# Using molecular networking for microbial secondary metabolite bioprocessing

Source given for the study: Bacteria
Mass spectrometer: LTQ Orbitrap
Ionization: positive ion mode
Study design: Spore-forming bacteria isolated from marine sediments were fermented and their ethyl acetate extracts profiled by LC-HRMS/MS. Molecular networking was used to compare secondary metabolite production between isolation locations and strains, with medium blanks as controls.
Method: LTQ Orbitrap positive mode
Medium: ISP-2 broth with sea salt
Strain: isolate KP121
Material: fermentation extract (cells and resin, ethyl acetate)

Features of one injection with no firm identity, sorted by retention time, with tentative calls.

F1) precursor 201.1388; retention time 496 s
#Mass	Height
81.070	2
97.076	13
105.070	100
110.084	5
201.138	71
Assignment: Low-mass fragments fit 105.070 C8H9+, 97.076 C5H9N2+. Formula: undetermined. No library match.

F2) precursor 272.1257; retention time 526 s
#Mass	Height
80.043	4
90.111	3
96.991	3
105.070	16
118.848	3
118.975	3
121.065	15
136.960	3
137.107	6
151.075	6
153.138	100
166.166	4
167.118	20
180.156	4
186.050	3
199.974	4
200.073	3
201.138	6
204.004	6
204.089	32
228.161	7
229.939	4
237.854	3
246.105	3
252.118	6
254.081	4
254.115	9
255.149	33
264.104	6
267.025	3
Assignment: Low-mass fragments fit 167.118 C9H15N2O+, 153.138 C9H17N2+, 137.107 C8H13N2+, 121.065 C8H9O+, 105.070 C8H9+. Formula: undetermined. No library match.

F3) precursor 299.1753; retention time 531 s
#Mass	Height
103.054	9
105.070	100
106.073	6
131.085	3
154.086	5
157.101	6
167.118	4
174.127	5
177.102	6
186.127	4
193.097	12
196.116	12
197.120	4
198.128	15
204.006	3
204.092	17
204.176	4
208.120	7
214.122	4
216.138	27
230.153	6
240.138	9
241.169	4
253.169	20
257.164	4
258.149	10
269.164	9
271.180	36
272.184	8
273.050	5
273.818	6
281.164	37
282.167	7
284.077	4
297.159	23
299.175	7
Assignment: Low-mass fragments fit 174.127 C12H16N+, 157.101 C12H13+, 154.086 C8H12NO2+, 105.070 C8H9+, 103.054 C8H7+. Formula: undetermined. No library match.

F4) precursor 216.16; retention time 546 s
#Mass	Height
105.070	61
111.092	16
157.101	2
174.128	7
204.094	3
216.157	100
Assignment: Low-mass fragments fit 174.128 C12H16N+. Formula: undetermined. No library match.

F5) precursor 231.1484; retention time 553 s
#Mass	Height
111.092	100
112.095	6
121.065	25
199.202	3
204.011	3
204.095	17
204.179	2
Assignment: Low-mass fragments fit 121.065 C8H9O+, 111.092 C6H11N2+. Formula: undetermined. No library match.

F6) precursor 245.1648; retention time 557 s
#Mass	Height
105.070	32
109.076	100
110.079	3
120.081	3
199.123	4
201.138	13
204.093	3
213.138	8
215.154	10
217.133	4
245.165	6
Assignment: Low-mass fragments fit 109.076 C6H9N2+, 105.070 C8H9+. Formula: undetermined. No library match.

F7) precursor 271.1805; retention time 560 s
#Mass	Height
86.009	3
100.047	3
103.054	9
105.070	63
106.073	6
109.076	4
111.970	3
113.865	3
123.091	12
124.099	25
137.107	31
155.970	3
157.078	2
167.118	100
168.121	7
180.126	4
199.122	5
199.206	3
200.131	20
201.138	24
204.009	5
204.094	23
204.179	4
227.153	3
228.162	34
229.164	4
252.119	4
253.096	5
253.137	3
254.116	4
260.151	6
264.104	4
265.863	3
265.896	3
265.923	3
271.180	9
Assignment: Low-mass fragments fit 167.118 C9H15N2O+, 137.107 C8H13N2+, 123.091 C7H11N2+, 105.070 C8H9+, 103.054 C8H7+. Formula: undetermined. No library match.

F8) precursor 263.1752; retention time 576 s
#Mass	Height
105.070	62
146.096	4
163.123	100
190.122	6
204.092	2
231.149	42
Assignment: Low-mass fragments fit 163.123 C10H15N2+, 105.070 C8H9+. Formula: undetermined. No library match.

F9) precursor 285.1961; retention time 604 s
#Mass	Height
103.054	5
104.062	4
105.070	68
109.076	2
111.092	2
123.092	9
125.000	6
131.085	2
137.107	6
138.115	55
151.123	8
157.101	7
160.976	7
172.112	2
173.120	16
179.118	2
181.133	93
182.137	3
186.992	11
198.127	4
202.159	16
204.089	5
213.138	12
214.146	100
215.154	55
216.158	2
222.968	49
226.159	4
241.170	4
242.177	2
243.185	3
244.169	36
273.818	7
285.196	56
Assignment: Low-mass fragments fit 157.101 C12H13+, 151.123 C9H15N2+, 137.107 C8H13N2+, 123.092 C7H11N2+, 105.070 C8H9+, 103.054 C8H7+. Formula: undetermined. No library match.

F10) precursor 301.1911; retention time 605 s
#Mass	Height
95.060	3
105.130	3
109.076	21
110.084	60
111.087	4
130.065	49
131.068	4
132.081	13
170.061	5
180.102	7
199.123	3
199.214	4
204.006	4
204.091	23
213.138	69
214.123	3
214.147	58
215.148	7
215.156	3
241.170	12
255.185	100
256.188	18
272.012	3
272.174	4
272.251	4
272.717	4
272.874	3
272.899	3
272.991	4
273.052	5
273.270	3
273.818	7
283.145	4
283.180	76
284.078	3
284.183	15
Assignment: Low-mass fragments fit 132.081 C9H10N+, 130.065 C9H8N+, 109.076 C6H9N2+. Possible markers: 130.065 (indole methylene). Formula: undetermined. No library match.

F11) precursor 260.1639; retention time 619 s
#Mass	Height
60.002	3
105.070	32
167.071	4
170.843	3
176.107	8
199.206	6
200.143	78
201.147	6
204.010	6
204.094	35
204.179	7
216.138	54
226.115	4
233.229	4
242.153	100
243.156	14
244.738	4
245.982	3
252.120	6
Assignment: Low-mass fragments fit 105.070 C8H9+. Formula: undetermined. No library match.

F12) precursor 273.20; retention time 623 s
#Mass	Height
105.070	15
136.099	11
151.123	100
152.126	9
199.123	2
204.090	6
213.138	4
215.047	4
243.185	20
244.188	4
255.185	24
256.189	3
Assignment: Formula: undetermined. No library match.

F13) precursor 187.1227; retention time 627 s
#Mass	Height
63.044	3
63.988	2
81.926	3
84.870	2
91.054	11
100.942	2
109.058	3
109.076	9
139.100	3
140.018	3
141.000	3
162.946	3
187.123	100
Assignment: Low-mass fragments fit 109.076 C6H9N2+, 91.054 C7H7+. Possible markers: 91.054 (benzyl or tropylium). Formula: undetermined. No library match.

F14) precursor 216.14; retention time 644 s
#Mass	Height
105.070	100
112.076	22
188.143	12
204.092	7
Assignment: Low-mass fragments fit 112.076 C6H10NO+, 105.070 C8H9+. Formula: undetermined. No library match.

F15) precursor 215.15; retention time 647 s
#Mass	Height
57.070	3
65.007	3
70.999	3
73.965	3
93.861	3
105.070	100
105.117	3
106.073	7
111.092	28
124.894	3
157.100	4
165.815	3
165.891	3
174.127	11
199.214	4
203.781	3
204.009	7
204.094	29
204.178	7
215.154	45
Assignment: Low-mass fragments fit 111.092 C6H11N2+, 105.070 C8H9+. Formula: undetermined. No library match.

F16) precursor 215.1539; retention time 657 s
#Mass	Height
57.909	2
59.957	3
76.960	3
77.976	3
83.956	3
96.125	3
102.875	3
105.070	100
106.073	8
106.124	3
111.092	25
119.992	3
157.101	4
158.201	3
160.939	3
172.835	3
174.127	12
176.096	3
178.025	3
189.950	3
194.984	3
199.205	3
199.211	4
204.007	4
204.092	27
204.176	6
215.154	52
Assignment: Low-mass fragments fit 174.127 C12H16N+, 111.092 C6H11N2+, 105.070 C8H9+. Formula: undetermined. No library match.
